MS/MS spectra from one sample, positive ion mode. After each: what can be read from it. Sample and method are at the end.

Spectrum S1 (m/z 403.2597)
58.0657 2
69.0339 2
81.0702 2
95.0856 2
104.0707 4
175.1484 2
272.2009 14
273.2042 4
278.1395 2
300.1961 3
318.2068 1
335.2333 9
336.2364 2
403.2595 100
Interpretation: [M+H]+ of C23H34N2O4; best candidate, uncertain: Mandelicacidbenzylester, CC(C)(NC(=O)C1CCC2C3CCC4NC(=O)C=CC4(C)C3CCC12C)C(=O)O. Eluted at 3.6 min.
Candidates for C23H34N2O4 [M+H]+, with the chance of each: Mandelicacidbenzylester, CC(C)(NC(=O)C1CCC2C3CCC4NC(=O)C=CC4(C)C3CCC12C)C(=O)O (57%) | none of these (43%)

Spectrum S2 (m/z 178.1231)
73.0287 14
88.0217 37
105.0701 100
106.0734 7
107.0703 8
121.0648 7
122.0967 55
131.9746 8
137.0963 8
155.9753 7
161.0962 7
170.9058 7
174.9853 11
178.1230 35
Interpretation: Tentative composition C11H16NO+. May be an in-source fragment. Eluted at 3.3 min.

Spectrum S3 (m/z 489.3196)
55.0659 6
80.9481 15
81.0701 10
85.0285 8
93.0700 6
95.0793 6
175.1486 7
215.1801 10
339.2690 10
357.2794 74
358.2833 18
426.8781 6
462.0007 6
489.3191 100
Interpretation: Ion C27H46NaO6+, likely [M+Na]+ of C27H46O6; structure open. Another ion of the same compound would help confirm this. Eluted at 4.3 min.

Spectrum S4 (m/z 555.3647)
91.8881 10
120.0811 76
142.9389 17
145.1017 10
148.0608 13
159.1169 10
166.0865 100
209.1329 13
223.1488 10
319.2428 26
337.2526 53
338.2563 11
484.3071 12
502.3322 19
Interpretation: Ion C29H51N2O8+, likely [M+NH4]+ of C29H47NO8; structure open. Class: Steroids and steroid derivatives. A better scan would help confirm this. Eluted at 3.9 min.
Candidates for C29H47NO8 [M+NH4]+, with the chance of each: Glu-CA, CC(CCC(=O)NC(CCC(=O)O)C(=O)O)C1CCC2C3C(O)CC4CC(O)CCC4(C)C3CC(O)C12C (22%) | Glu-aMCA, CC(CCC(=O)NC(CCC(=O)O)C(=O)O)C1CCC2C3C(O)C(O)C4CC(O)CCC4(C)C3CCC12C (in silico) (10%) | none of these (68%)

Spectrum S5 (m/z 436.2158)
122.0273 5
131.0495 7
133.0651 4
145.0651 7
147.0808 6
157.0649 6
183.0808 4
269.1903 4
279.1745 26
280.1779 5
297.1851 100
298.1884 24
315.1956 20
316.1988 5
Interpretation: Tentative composition C23H34NO5S+. Eluted at 3.1 min.

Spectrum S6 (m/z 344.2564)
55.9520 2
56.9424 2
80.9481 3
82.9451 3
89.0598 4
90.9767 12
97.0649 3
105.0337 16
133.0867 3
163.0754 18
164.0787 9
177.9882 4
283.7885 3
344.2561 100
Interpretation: A weak lead: NAE 18:3, C20H35NO2, [M+Na]+. Another ion of the same compound would help confirm this. Eluted at 5.6 min.

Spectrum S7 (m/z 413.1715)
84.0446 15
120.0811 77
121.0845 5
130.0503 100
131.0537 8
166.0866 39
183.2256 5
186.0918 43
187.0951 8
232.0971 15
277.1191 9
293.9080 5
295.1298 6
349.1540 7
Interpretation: Ion C22H25N2O6+, likely [M+H]+ of C22H24N2O6; structure open. Class: Carboxylic acids and derivatives. Eluted at 3.5 min.
Candidates for C22H24N2O6 [M+H]+, with the chance of each: O=C(CCC(=O)NC(Cc1ccccc1)C(=O)O)NC(Cc1ccccc1)C(=O)O (17%) | O=C(O)CCC(=O)NC(Cc1ccccc1)C(=O)NC(Cc1ccccc1)C(=O)O (4%) | none of these (79%)

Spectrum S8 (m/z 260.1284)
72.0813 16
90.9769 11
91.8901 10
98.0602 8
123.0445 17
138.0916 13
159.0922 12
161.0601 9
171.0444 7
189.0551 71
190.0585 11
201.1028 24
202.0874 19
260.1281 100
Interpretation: Ion C15H18NO3+, likely [M+H]+ of C15H17NO3; structure open. Eluted at 3.3 min.
Candidates for C15H17NO3 [M+H]+, with the chance of each: O=C(C=CC=Cc1ccc(O)c(O)c1)N1CCCC1 (in silico) (17%) | none of these (83%)

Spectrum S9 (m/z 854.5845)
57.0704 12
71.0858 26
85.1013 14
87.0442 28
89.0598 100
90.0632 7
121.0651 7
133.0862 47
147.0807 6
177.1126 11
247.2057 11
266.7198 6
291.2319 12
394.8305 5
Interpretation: [M+NH4]+ of C43H80O15; a weak lead is CCCCCCCCCc1ccc(OCCOCCOCCOCCOCCOCCOCCOCCOCCOCCOCCOCCOCCOCCO)cc1 or something close to it. Eluted at 5.7 min.
Candidates for C43H80O15 [M+NH4]+, with the chance of each: CCCCCCCCCc1ccc(OCCOCCOCCOCCOCCOCCOCCOCCOCCOCCOCCOCCOCCOCCO)cc1 (33%) | CCC(C)CCC(CC)c1ccc(OCCOCCOCCOCCOCCOCCOCCOCCOCCOCCOCCOCCOCCOCCO)cc1 (6%) | CCCCCCC(C)(C)c1ccc(OCCOCCOCCOCCOCCOCCOCCOCCOCCOCCOCCOCCOCCOCCO)cc1 (4%) | none of these (57%)

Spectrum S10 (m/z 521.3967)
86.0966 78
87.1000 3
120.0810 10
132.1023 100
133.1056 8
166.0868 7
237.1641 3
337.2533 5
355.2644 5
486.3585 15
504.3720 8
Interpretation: Neutral losses: H2O + NH3 to 486.3585. Ion C30H53N2O5+, likely [M+NH4]+ of C30H49NO5; structure open. Eluted at 4.8 min.

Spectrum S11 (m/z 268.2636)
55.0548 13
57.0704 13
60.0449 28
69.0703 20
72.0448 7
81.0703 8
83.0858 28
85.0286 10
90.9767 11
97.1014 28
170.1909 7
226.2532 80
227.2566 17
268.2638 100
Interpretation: Neutral losses: C2H2O to 226.2532. Ion C17H34NO+, likely [M+H]+ of C17H33NO; structure open. Eluted at 4.8 min.
Candidates for C17H33NO [M+H]+, with the chance of each: N-[(E)-pentadec-2-enyl]acetamide, CCCCCCCCCCCCC=CCNC(C)=O (26%) | none of these (74%)

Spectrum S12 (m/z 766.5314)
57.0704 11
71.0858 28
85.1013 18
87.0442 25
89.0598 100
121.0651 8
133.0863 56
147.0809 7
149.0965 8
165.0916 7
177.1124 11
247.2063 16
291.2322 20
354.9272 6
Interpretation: [M+NH4]+ of C39H72O13; a weak lead is CCCCCCCCCc1ccc(OCCOCCOCCOCCOCCOCCOCCOCCOCCOCCOCCOCCO)cc1 or something close to it. Class: Phenol ethers. Eluted at 5.7 min.
Candidates for C39H72O13 [M+NH4]+, with the chance of each: CCCCCCCCCc1ccc(OCCOCCOCCOCCOCCOCCOCCOCCOCCOCCOCCOCCO)cc1 (34%) | CCCCCCC(C)(C)c1ccc(OCCOCCOCCOCCOCCOCCOCCOCCOCCOCCOCCOCCO)cc1 (10%) | CCC(C)CCC(CC)c1ccc(OCCOCCOCCOCCOCCOCCOCCOCCOCCOCCOCCOCCO)cc1 (6%) | CCCCC(CCCC)c1ccc(OCCOCCOCCOCCOCCOCCOCCOCCOCCOCCOCCOCCO)cc1 (3%) | none of these (47%)

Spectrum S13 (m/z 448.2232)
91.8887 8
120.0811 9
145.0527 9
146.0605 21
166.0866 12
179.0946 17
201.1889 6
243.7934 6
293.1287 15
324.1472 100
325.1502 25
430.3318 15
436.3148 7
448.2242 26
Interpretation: Fragments with one fitting formula: 120.0811 C8H10N+. Tentative formulas, best first: C26H30N3O4+ (57% of fragment height). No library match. Eluted at 3.4 min.

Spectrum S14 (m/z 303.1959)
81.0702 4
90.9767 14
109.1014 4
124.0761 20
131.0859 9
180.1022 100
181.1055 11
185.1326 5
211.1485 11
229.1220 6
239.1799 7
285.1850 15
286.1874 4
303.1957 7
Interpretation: Neutral losses: H2O to 285.1850. Composition C19H27O3+; not identified further. A better scan would help confirm this. Much of the strong signal is not assigned to this ion. Eluted at 3.1 min.

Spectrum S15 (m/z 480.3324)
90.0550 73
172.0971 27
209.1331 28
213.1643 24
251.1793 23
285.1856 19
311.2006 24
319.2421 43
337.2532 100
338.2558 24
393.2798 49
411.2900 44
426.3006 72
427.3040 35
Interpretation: Neutral losses: 3 H2O to 426.3006. Likely Ala-CA, CC(NC(=O)CCC(C)C1CCC2C3C(O)CC4CC(O)CCC4(C)C3CC(O)C12C)C(=O)O or a close isomer (C27H45NO6, [M+H]+). Class: Steroids and steroid derivatives. Eluted at 4.0 min.
Candidates for C27H45NO6 [M+H]+, with the chance of each: Ala-CA, CC(NC(=O)CCC(C)C1CCC2C3C(O)CC4CC(O)CCC4(C)C3CC(O)C12C)C(=O)O (18%) | CC(CCC(=O)NCCC(=O)O)C1CCC2C3C(O)CC4CC(O)CCC4(C)C3CC(O)C12C (8%) | Cholylsarcosine, CC(CCC(=O)N(C)CC(=O)O)C1CCC2C3C(O)CC4CC(O)CCC4(C)C3CC(O)C12C (8%) | none of these (66%)

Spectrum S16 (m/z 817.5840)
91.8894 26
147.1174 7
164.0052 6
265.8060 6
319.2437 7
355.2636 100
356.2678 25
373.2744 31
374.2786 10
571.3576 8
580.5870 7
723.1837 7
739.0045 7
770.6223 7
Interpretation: Composition C48H81O10+; not identified further. A better scan would help confirm this. Eluted at 3.8 min.

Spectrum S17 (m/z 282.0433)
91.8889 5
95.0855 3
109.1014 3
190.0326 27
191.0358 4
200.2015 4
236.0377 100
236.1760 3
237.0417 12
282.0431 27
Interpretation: Neutral losses: CH2O2 to 236.0377. Tentative formulas, best first: C12H12NO5S+ (48% of fragment height). The first would be C12H11NO5S as [M+H]+. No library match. Eluted at 3.1 min.

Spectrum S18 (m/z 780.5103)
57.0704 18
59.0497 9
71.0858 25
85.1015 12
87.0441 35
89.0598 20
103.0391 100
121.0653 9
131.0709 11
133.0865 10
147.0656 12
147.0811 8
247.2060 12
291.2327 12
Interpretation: [M+NH4]+ of C39H70O14; a weak lead is CCCCCCCCCc1ccc(OCCOCCOCCOCCOCCOCCOCCOCCOCCOCCOCCOCC(=O)O)cc1 or something close to it. Class: Phenol ethers. Eluted at 5.7 min.
Candidates for C39H70O14 [M+NH4]+, with the chance of each: CCCCCCCCCc1ccc(OCCOCCOCCOCCOCCOCCOCCOCCOCCOCCOCCOCC(=O)O)cc1 (43%) | CCC(C)CCC(CC)c1ccc(OCCOCCOCCOCCOCCOCCOCCOCCOCCOCCOCCOCC(=O)O)cc1 (6%) | none of these (51%)

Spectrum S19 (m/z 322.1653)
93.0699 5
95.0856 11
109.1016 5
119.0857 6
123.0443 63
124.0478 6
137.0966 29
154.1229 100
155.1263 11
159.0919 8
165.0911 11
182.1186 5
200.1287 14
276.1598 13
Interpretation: Neutral losses: CH2O2 to 276.1598. Fragments with one fitting formula: 154.1229 C9H16NO+, 137.0966 C9H13O+, 123.0443 C7H7O2+. Tentative formulas, best first: C17H24NO5+ (75% of fragment height). The first would be C17H23NO5 as [M+H]+. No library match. Eluted at 3.2 min.

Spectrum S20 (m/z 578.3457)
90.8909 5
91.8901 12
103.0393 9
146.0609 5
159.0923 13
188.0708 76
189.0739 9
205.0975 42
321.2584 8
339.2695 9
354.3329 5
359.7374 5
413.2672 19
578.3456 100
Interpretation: Tentative composition C33H49NNaO6+. Eluted at 4.6 min.

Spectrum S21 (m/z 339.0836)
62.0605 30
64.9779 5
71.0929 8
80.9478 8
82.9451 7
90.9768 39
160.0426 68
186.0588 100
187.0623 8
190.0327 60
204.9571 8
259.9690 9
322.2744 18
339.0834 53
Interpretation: [M+H]+ of C15H18N2O3S2; a weak lead is Pyochelin Methyl Ester, COC(=O)C1CSC(C2CSC(c3ccccc3O)=N2)N1C or something close to it. Eluted at 5.2 min.
Candidates for C15H18N2O3S2 [M+H]+, with the chance of each: Pyochelin Methyl Ester, COC(=O)C1CSC(C2CSC(c3ccccc3O)=N2)N1C (28%) | Thiazostatin B, CN1C(C2CSC(c3ccccc3O)=N2)SCC1(C)C(=O)O (22%) | CCN1C(C(=O)O)CSC1C1CSC(c2ccccc2O)=N1 (4%) | none of these (46%)

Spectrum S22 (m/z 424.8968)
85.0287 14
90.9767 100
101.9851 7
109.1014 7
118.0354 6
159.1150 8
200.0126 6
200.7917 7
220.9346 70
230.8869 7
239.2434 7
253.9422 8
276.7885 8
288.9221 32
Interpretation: Fragments with one fitting formula: 109.1014 C8H13+, 85.0287 C4H5O2+. No confident formula. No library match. Eluted at 5.4 min.

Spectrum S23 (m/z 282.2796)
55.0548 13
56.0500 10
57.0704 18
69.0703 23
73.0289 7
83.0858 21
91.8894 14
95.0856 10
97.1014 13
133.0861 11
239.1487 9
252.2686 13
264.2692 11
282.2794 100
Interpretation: Neutral losses: H2O to 264.2692, CH2O to 252.2686. Composition C18H36NO+; not identified further. Eluted at 4.8 min.

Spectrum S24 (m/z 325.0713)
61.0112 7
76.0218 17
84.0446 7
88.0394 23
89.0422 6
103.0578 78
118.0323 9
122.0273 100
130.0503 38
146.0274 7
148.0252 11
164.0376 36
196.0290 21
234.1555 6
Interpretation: Neutral losses: C5H7NO3 to 196.0290. [M+H]+ of C11H20N2O3S3; best candidate, uncertain: CSCCCCNC(=S)SCC(NC(C)=O)C(=O)O. Class: Carboxylic acids and derivatives. Eluted at 3.5 min.
Candidates for C11H20N2O3S3 [M+H]+, with the chance of each: CSCCCCNC(=S)SCC(NC(C)=O)C(=O)O (63%) | none of these (37%)

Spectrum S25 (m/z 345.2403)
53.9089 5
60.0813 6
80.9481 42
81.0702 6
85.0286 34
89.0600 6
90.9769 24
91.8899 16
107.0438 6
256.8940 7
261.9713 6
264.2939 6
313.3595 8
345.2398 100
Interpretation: Fragments with one fitting formula: 89.0600 C4H9O2+, 85.0286 C4H5O2+, 81.0702 C6H9+. Commonly read as 85.0286 (the acylcarnitine marker), though other structures fit. No confident formula. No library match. Eluted at 4.5 min.

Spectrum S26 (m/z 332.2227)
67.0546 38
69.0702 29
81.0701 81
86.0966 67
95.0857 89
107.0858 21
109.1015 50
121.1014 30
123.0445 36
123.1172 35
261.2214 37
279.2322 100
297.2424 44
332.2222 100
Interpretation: Composition C20H30NO3+; not identified further. Eluted at 4.6 min.

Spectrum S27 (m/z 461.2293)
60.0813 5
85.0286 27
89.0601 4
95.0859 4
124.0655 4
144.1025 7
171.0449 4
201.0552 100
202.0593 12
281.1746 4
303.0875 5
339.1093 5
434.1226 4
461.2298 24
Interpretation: Ion C25H29N6O3+, likely [M+H]+ of C25H28N6O3; structure open. A better scan would help confirm this. Eluted at 3.3 min.
Candidates for C25H28N6O3 [M+H]+, with the chance of each: CC(O)CCC1=NC2(CCC(O)C2)C(=O)N1Cc1ccc(-c2ccccc2-c2nn[nH]n2)cc1 (18%) | none of these (82%)

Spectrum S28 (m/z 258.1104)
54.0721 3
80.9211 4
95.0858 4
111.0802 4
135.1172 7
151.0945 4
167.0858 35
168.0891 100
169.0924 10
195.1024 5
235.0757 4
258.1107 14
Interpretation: Composition C13H17NNaO3+; not identified further. Another ion of the same compound would help confirm this. Much of the strong signal is not assigned to this ion. Eluted at 3.3 min.

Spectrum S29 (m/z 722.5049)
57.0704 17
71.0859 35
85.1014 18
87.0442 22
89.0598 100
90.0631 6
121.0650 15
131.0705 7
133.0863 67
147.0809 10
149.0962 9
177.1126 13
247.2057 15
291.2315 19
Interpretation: [M+NH4]+ of C37H68O12; a weak lead is CCCCCCCCCc1ccc(OCCOCCOCCOCCOCCOCCOCCOCCOCCOCCOCCO)cc1 or something close to it. Class: Phenol ethers. Eluted at 5.7 min.
Candidates for C37H68O12 [M+NH4]+, with the chance of each: CCCCCCCCCc1ccc(OCCOCCOCCOCCOCCOCCOCCOCCOCCOCCOCCO)cc1 (37%) | CCCCCCC(C)(C)c1ccc(OCCOCCOCCOCCOCCOCCOCCOCCOCCOCCOCCO)cc1 (11%) | CCC(C)CCC(CC)c1ccc(OCCOCCOCCOCCOCCOCCOCCOCCOCCOCCOCCO)cc1 (6%) | none of these (46%)

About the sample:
Sample origin: Homo sapiens
Mass spectrometer: Q Exactive
Preparation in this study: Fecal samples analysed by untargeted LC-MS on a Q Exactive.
Clinical group: inflammatory bowel disease
Material: feces
Title: IBD Stool Samples Metabolomics
